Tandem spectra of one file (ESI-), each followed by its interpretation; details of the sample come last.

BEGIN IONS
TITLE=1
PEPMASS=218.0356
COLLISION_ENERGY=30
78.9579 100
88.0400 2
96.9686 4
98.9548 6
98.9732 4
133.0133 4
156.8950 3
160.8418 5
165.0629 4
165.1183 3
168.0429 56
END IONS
Best ion formula, uncertain: C5H14ClNO4P-. This scan alone may not settle the call. tR 59 s.

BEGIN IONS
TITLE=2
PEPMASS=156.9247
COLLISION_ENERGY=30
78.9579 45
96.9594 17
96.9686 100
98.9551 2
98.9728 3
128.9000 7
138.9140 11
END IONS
Reads as inorganic or metal-containing ion. (p = 0.80). tR 59 s.

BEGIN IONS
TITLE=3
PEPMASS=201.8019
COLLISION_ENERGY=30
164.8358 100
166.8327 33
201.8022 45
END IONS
Reads as inorganic or metal-containing ion. (p = 0.80). tR 58 s.

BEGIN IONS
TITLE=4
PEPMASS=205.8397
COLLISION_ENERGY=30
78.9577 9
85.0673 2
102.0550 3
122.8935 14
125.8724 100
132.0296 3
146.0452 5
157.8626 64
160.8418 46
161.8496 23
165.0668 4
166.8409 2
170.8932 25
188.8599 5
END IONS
Reads as inorganic or metal-containing ion. (p = 0.80). tR 60 s.

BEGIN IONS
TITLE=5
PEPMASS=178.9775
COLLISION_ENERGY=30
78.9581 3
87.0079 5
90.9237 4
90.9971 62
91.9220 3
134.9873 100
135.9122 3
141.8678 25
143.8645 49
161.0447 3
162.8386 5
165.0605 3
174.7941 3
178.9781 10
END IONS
Reads as inorganic or metal-containing ion. (p = 0.80). tR 64 s.

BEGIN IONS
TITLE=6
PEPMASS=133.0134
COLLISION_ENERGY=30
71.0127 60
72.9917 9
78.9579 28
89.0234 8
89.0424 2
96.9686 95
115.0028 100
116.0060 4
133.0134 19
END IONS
Best ion formula, uncertain: C4H5O5-. This scan alone may not settle the call. tR 61 s.

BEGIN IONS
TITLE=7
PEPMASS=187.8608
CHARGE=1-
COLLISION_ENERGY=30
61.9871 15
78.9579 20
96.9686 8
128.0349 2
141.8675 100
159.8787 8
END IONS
Reads as inorganic or metal-containing ion. (p = 0.80). tR 60 s.

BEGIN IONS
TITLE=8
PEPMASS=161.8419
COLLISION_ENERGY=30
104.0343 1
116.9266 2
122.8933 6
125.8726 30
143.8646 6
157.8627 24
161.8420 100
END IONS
Reads as inorganic or metal-containing ion. (p = 0.80). tR 64 s.

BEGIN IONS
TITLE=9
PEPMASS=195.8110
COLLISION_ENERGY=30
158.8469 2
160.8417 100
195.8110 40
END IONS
Reads as inorganic or metal-containing ion. (p = 0.65). tR 64 s.

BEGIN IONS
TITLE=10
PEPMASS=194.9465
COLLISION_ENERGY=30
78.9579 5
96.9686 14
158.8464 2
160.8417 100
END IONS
Reads as inorganic or metal-containing ion. (p = 0.80). tR 62 s.

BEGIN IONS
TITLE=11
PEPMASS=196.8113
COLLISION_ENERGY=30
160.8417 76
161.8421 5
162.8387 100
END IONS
Reads as inorganic or metal-containing ion. (p = 0.80). tR 60 s.

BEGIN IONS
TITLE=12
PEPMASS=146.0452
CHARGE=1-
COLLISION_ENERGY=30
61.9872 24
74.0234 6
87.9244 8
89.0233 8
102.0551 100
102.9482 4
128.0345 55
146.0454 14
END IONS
Composition C5H8NO4-; not identified further. This scan alone may not settle the call. tR 65 s.

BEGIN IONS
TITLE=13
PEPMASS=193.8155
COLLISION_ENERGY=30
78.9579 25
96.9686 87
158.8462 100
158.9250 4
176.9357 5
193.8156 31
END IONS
Reads as inorganic or metal-containing ion. (p = 0.80). tR 58 s.

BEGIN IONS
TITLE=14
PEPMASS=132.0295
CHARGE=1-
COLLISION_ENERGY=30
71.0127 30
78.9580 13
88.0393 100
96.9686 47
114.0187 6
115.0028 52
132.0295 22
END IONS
Best ion formula, uncertain: C4H6NO4-. This scan alone may not settle the call. tR 65 s.

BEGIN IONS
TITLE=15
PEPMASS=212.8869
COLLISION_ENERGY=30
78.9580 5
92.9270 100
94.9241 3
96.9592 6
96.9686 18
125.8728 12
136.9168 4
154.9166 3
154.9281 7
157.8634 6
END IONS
Reads as inorganic or metal-containing ion. (p = 0.80). tR 59 s.

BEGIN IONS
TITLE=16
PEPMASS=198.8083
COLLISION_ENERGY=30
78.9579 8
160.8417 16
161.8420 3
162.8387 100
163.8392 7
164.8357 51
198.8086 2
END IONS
Reads as inorganic or metal-containing ion. (p = 0.80) The spectrum may be mixed. tR 60 s.

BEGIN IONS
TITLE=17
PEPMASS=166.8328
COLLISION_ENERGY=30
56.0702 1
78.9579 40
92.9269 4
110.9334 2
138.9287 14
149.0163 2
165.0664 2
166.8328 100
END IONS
Reads as inorganic or metal-containing ion. (p = 0.80). tR 64 s.

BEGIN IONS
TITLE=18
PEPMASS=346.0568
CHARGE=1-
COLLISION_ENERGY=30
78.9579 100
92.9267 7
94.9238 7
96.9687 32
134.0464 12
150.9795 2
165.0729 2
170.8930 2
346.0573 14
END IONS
Best ion formula, uncertain: C10H13N5O7P-. This scan alone may not settle the call. tR 61 s.

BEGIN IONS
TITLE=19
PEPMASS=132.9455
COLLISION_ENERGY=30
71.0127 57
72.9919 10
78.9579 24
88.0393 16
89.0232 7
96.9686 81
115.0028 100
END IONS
Reads as inorganic or metal-containing ion. This scan alone may not settle the call. (p = 0.78) The spectrum may be mixed. tR 58 s.

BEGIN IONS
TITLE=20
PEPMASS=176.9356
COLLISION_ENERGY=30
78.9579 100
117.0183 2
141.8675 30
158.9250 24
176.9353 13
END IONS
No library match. No formula scored well. Precursor loses H2O to 158.9250, H3PO4 to 78.9579. tR 62 s.

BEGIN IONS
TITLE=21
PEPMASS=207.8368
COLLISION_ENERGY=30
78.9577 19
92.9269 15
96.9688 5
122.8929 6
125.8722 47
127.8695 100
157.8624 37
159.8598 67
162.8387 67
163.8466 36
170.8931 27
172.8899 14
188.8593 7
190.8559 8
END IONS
Reads as inorganic or metal-containing ion. (p = 0.80). tR 60 s.

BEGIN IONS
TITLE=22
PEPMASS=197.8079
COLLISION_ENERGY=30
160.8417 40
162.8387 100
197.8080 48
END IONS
Reads as inorganic or metal-containing ion. This scan alone may not settle the call. (p = 0.78). tR 63 s.

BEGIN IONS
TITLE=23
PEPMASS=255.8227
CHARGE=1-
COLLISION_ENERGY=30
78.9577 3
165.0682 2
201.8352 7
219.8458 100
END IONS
Reads as inorganic or metal-containing ion. (p = 0.80). tR 61 s.

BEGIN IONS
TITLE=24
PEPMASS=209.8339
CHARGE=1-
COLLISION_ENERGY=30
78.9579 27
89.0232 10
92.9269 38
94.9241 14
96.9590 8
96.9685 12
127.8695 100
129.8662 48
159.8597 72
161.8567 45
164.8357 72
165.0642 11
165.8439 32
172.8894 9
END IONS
Reads as inorganic or metal-containing ion. (p = 0.80). tR 62 s.

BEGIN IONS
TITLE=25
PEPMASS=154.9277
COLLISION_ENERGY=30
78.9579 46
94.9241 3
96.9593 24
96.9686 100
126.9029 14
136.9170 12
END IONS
Reads as inorganic or metal-containing ion. (p = 0.80). tR 64 s.

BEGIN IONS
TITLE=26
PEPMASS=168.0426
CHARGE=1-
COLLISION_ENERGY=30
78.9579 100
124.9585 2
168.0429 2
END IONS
Best ion formula, uncertain: C4H11NO4P-. This scan alone may not settle the call. tR 59 s.

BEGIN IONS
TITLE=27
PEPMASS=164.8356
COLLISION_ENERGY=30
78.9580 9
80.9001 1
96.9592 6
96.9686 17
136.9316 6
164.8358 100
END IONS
Reads as inorganic or metal-containing ion. (p = 0.80). tR 63 s.

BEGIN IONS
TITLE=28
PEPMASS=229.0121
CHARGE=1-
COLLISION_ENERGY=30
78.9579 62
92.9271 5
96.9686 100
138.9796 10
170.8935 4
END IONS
Best ion formula, uncertain: C5H10O8P-. Another ion of the same compound would help confirm this. tR 58 s.

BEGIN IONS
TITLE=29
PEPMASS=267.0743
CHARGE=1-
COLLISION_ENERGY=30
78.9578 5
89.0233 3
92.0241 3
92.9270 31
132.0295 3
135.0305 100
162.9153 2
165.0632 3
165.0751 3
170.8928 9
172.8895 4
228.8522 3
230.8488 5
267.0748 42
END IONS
Tentatively Inosine, O=c1nc[nH]c2c1ncn2C1OC(CO)C(O)C1O or a related isomer (C10H12N4O5, [M-H]-). (p = 0.56). tR 61 s.
Structure candidates for C10H12N4O5 [M-H]-, most likely first: Inosine, O=c1nc[nH]c2c1ncn2C1OC(CO)C(O)C1O: 25% | O=C1N=CN=C2C1C=NN2C1OC(CO)C(O)C1O: 7% | 2-(hydroxymethyl)-5-(7H-purin-6-yloxy)oxolane-3,4-diol, OCC1OC(Oc2ncnc3nc[nH]c23)C(O)C1O: 4% | 2-(hydroxymethyl)-5-(2-hydroxypurin-9-yl)oxolane-3,4-diol, O=c1nc2c(c[nH]1)ncn2C1OC(CO)C(O)C1O: 4% | 2-(6-hydroxypurin-9-yl)oxane-3,4,5-triol, Oc1ncnc2c1ncn2C1OCC(O)C(O)C1O: 4% | something else: 56%
Peak assignments: 135.0305: C4H7O5- loss of C6H4N4 | 267.0748: C10H11N4O5- (precursor)

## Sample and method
Species: Homo sapiens
MS platform: Thermo Q Exactive Orbitrap
Time: 24 h
Material: cultured cells
Method: negative mode, reversed phase
Strain: 5637 bladder cancer cell line
Treatment: normoxia (control)
Sample: sample source: 5637 cells
Dataset: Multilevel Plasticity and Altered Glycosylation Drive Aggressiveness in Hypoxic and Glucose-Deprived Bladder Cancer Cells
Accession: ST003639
